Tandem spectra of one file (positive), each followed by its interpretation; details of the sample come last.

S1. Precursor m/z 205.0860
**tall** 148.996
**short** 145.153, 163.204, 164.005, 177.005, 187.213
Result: Tentative composition C12H13O3+. A better scan would help confirm this. Much of the strong signal is not assigned to this ion. Observed at 22.8 min.

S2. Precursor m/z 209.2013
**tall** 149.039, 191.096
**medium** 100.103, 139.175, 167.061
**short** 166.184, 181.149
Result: Ion formula C13H25N2+; adduct and structure open. A better scan would help confirm this. Much of the strong signal is not assigned to this ion. Observed at 22.9 min.

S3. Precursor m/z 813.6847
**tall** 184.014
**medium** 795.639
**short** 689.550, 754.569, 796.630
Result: Lipid SM 42:2;O2 (C47H93N2O6P, [M+H]+); chains and positions are not fixed. A better scan would help confirm this. (p = 0.91). Observed at 22.9 min.

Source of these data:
Source: Homo sapiens
Instrument: LTQ Velos ETD
Clinical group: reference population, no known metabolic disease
Method: LC-MS/MS lipidomics, positive mode
Material: cerebrospinal fluid
Project: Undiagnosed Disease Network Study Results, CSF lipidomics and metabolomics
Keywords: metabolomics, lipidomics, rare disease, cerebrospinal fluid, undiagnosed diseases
